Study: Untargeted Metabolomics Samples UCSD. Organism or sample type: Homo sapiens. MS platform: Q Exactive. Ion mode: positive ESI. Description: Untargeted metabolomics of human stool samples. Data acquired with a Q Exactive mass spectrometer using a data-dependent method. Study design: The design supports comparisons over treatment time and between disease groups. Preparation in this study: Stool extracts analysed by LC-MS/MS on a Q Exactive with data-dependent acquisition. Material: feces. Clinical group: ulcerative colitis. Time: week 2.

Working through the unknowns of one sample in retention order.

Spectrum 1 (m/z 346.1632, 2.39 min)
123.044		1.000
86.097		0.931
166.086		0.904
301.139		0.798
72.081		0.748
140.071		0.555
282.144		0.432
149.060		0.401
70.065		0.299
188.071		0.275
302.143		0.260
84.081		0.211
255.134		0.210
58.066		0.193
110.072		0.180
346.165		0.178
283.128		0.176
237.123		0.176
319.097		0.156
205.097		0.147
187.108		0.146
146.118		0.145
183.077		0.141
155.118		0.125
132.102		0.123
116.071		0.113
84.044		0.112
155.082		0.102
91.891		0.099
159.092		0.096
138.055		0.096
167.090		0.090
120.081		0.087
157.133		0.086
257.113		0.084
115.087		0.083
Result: Small ions: 159.092 C10H11N2+, 157.133 C8H17N2O+, 155.118 C8H15N2O+, 155.082 C7H11N2O2+, 146.118 C7H16NO2+, 140.071 C7H10NO2+, 138.055 C7H8NO2+, 132.102 C6H14NO2+, 123.044 C7H7O2+, 120.081 C8H10N+, 116.071 C5H10NO2+, 115.087 C5H11N2O+, 110.072 C5H8N3+, 86.097 C5H12N+, 84.081 C5H10N+, 84.044 C4H6NO+, 72.081 C4H10N+, 70.065 C4H8N+, 58.066 C3H8N+.

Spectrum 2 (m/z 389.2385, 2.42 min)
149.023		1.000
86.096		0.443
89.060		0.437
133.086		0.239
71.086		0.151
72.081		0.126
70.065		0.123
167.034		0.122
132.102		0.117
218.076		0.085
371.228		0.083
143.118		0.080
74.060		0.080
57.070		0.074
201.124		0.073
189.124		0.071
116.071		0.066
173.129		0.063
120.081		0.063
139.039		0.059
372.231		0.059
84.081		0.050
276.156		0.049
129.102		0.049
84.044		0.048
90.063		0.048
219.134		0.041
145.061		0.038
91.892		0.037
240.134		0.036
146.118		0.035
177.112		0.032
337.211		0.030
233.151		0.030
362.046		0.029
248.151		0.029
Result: Tentative composition C17H33N4O6+. A better scan would help confirm this. (p = 0.56).
Assigned peaks: 371.228: C17H31N4O5+; 276.156: C11H22N3O5+; 219.134: C9H19N2O4+; 218.076: C7H12N3O5+; 201.124: C9H17N2O3+; 189.124: C8H17N2O3+; 173.129: C8H17N2O2+; 167.034: C8H7O4+; 149.023: C8H5O3+; 143.118: C7H15N2O+; 139.039: C7H7O3+; 133.086: C6H13O3+; 132.102: C6H14NO2+; 129.102: C6H13N2O+; 120.081: C8H10N+; 116.071: C5H10NO2+; 89.060: C4H9O2+; 86.096: C5H12N+; 84.081: C5H10N+; 84.044: C4H6NO+; 74.060: C3H8NO+; 72.081: C4H10N+; 71.086: C5H11+; 70.065: C4H8N+; 57.070: C4H9+

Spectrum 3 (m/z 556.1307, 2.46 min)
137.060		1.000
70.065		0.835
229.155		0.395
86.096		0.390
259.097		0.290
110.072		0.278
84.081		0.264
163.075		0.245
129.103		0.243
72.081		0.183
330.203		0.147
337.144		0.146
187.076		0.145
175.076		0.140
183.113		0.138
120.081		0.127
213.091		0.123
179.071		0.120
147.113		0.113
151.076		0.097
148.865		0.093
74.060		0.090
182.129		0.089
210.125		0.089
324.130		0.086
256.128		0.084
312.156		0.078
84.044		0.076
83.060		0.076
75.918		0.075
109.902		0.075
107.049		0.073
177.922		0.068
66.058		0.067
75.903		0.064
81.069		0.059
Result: Small ions: 151.076 C9H11O2+, 147.113 C6H15N2O2+, 137.060 C8H9O2+, 129.103 C6H13N2O+, 120.081 C8H10N+, 110.072 C5H8N3+, 107.049 C7H7O+, 86.096 C5H12N+, 84.081 C5H10N+, 84.044 C4H6NO+, 83.060 C4H7N2+, 81.069 C6H9+, 74.060 C3H8NO+, 72.081 C4H10N+, 70.065 C4H8N+.

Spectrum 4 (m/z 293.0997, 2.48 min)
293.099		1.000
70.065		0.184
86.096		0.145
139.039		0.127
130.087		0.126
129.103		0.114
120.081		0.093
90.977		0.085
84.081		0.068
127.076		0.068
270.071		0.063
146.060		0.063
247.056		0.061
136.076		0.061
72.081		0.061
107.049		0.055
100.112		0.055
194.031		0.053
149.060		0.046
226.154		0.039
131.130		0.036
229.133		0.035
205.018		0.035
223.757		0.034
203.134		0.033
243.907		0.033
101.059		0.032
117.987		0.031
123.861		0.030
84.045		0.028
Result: Small ions: 139.039 C7H7O3+, 136.076 C8H10NO+, 131.130 C5H15N4+, 130.087 C6H12NO2+, 129.103 C6H13N2O+, 127.076 C7H11O2+, 120.081 C8H10N+, 107.049 C7H7O+, 101.059 C5H9O2+, 100.112 C6H14N+, 86.096 C5H12N+, 84.081 C5H10N+, 84.045 C4H6NO+, 72.081 C4H10N+, 70.065 C4H8N+.

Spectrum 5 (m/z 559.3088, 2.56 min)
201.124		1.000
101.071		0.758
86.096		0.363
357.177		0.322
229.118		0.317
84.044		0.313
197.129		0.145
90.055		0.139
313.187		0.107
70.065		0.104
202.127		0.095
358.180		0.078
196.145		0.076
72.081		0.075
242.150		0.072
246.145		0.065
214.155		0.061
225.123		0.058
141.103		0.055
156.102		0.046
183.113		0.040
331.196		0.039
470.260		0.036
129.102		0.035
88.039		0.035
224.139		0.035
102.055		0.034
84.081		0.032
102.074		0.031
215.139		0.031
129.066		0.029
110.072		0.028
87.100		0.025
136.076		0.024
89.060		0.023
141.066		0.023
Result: Ion C24H43N6O9+, likely [M+H]+ of C24H42N6O9; structure open. (p = 0.81).
Assigned peaks: 357.177: C15H25N4O6+; 313.187: C14H25N4O4+; 246.145: C10H20N3O4+; 242.150: C11H20N3O3+; 229.118: C10H17N2O4+; 225.123: C11H17N2O3+; 214.155: C10H20N3O2+; 201.124: C9H17N2O3+; 197.129: C10H17N2O2+; 196.145: C10H18N3O+; 183.113: C9H15N2O2+; 156.102: C8H14NO2+; 141.103: C7H13N2O+; 101.071: C4H9N2O+; 90.055: C3H8NO2+; 86.096: C5H12N+; 84.044: C4H6NO+; 72.081: C4H10N+; 70.065: C4H8N+
Candidates for C24H42N6O9 [M+H]+, with the chance of each: CC(C)CC(NC(=O)C(N)CC(=O)O)C(=O)NC(CCC(N)=O)C(=O)NC(CC(C)C)C(=O)NC(C)C(=O)O (in silico) (0.10); other (0.90)

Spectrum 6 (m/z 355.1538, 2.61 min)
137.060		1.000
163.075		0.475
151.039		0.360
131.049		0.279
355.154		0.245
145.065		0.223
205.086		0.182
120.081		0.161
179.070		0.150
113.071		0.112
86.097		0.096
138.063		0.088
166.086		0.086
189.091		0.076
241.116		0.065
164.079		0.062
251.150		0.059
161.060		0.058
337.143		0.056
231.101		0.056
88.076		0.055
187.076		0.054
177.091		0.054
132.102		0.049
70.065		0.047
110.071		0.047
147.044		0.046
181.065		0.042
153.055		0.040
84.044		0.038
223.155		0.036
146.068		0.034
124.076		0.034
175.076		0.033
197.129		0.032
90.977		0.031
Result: Small ions: 137.060 C8H9O2+, 120.081 C8H10N+, 113.071 C5H9N2O+, 88.076 C4H10NO+, 86.097 C5H12N+. Ranked ion formulas (unconfirmed): C15H24N4O4P+ (score 0.33, explains 97%). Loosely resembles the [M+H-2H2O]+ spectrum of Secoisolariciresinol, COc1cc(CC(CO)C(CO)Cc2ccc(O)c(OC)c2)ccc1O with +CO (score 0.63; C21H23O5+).

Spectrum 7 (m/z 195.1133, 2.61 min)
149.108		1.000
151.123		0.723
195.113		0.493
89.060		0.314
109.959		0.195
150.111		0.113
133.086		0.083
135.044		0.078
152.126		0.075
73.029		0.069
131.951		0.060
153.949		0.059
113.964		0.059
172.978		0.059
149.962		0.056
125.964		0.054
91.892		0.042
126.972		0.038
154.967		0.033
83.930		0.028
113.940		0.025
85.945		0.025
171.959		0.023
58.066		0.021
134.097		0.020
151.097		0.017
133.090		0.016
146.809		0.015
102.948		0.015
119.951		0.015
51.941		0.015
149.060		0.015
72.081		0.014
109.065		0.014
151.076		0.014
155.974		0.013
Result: Tentative composition C10H15N2O2+. (p = 0.55).
Assigned peaks: 195.113: precursor; 151.123: C9H15N2+; 149.108: C9H13N2+; 135.044: C8H7O2+; 73.029: C3H5O2+

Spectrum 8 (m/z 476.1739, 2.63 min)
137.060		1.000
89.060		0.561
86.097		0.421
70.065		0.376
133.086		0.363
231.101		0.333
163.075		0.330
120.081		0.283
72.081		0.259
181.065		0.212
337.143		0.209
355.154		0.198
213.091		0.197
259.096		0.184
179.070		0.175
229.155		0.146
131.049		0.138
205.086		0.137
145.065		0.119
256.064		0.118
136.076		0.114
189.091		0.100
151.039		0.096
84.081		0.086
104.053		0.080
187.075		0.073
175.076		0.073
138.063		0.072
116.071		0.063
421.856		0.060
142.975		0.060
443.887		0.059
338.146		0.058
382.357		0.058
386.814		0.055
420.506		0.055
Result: Ranked ion formulas (unconfirmed): C24H30NO7S+ (score 0.84, explains 96%). Under C24H30NO7S+: fragments: 355.154 C21H23O5+, 337.143 C21H21O4+, 259.096 C15H15O4+, 256.064 C11H14NO4S+, 231.101 C14H15O3+, 213.091 C14H13O2+, 205.086 C12H13O3+, 189.091 C12H13O2+, 187.075 C12H11O2+, 181.065 C13H9O+, 179.070 C10H11O3+, 175.076 C11H11O2+, 163.075 C10H11O2+, 151.039 C8H7O3+, 145.065 C10H9O+, 137.060 C8H9O2+, 136.076 C8H10NO+, 131.049 C9H7O+, 120.081 C8H10N+, 116.071 C5H10NO2+, 104.053 C4H10NS+, 86.097 C5H12N+, 84.081 C5H10N+, 72.081 C4H10N+, 70.065 C4H8N+.

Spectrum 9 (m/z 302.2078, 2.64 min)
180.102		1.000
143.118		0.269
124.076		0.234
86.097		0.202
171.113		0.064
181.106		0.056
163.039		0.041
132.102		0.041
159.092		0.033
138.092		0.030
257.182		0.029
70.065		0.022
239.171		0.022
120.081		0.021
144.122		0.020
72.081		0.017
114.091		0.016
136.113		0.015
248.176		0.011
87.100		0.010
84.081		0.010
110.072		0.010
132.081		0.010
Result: Ion C14H28N3O4+, likely [M+H]+ of C14H27N3O4; structure open. Some main peaks are unassigned, so the spectrum may be mixed.

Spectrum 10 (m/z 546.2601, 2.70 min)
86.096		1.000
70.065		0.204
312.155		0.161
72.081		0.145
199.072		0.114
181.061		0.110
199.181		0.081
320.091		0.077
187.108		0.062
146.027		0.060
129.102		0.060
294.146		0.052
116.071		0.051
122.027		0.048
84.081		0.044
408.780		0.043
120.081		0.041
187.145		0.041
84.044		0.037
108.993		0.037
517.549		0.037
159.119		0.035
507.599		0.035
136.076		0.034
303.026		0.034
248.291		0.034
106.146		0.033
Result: Tentative composition C23H40N5O8S+. The call may need more than this one scan. (p = 0.63).
Assigned peaks: 320.091: C11H18N3O6S+; 312.155: C20H24OS+•; 294.146: C14H20N3O4+; 199.181: C11H23N2O+; 199.072: C8H11N2O4+; 187.145: C9H19N2O2+; 187.108: C8H15N2O3+; 181.061: C8H9N2O3+; 146.027: C5H8NO2S+; 129.102: C6H13N2O+; 122.027: C3H8NO2S+; 120.081: C8H10N+; 116.071: C5H10NO2+; 86.096: C5H12N+; 84.081: C5H10N+; 72.081: C4H10N+; 70.065: C4H8N+

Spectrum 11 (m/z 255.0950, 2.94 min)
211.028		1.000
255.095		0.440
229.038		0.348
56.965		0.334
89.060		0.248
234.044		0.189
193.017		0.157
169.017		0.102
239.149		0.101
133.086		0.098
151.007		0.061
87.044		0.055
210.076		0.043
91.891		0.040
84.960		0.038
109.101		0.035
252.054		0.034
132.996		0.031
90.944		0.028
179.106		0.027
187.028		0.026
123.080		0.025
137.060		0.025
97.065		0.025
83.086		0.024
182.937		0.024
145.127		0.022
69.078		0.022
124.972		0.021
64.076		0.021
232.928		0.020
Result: Small ions: 133.086 C6H13O3+, 89.060 C4H9O2+, 87.044 C4H7O2+.

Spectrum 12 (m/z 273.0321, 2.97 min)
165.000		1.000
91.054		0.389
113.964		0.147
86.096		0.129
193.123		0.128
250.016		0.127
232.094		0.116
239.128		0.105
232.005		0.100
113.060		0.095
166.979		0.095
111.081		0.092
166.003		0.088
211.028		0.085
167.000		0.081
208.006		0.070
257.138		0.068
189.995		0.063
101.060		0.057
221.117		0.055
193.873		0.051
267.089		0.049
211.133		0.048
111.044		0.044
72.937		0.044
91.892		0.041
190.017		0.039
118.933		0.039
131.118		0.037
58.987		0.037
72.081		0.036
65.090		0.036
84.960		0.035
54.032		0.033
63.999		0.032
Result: Small ions: 91.054 C7H7+.

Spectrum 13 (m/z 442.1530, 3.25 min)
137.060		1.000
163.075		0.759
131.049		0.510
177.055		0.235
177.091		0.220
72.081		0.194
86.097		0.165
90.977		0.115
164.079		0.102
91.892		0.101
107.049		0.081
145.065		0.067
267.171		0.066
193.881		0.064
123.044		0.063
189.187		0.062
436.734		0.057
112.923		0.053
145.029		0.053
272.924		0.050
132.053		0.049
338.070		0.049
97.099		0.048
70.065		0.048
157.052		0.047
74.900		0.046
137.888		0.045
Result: Small ions: 137.060 C8H9O2+, 123.044 C7H7O2+, 107.049 C7H7O+, 86.097 C5H12N+, 72.081 C4H10N+. Ranked ion formulas (unconfirmed): C20H28NO8S+ (score 0.25, explains 69%).

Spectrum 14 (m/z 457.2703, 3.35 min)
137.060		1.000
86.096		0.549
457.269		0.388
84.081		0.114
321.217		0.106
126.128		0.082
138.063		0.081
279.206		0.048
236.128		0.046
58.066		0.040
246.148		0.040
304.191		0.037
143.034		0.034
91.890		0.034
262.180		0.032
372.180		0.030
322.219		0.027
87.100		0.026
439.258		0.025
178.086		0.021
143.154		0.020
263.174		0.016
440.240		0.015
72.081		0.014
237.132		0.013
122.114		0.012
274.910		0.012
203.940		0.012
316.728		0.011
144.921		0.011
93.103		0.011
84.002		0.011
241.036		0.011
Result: Tentative composition C26H37N2O5+. (p = 0.76).
Assigned peaks: 457.269: precursor; 321.217: C18H29N2O3+; 279.206: C16H27N2O2+; 236.128: C13H18NO3+; 137.060: C8H9O2+; 126.128: C8H16N+; 86.096: C5H12N+; 84.081: C5H10N+; 58.066: C3H8N+

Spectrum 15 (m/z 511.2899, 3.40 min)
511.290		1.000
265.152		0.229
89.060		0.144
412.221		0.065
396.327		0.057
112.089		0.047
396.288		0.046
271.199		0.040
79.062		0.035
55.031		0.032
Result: Ion C26H40N4NaO5+, likely [M+Na]+ of C26H40N4O5; structure open. This ion alone may not settle the call. (p = 0.90).
Assigned peaks: 511.290: precursor; 412.221: C21H31N3NaO4+; 396.288: C24H39NNaO2+; 271.199: C12H28N2NaO3+; 265.152: C12H22N2NaO3+

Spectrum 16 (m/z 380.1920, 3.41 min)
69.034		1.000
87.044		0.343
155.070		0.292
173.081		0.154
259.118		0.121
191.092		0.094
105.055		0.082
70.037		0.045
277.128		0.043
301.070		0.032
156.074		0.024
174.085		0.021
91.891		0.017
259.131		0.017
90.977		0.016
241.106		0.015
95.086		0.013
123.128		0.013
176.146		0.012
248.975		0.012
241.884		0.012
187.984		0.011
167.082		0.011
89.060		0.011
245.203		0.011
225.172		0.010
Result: Likely CC(O)CC(=O)OC(C)CC(=O)OC(C)CC(=O)OC(C)CC(=O)O (C16H26O9, [M+NH4]+). (p = 0.78).
Assigned peaks: 277.128: C12H21O7+; 259.118: C12H19O6+; 191.092: C8H15O5+; 173.081: C8H13O4+; 155.070: C8H11O3+; 105.055: C4H9O3+; 87.044: C4H7O2+; 69.034: C4H5O+
Candidates for C16H26O9 [M+NH4]+, with the chance of each: CC(O)CC(=O)OC(C)CC(=O)OC(C)CC(=O)OC(C)CC(=O)O (0.78); other (0.22)
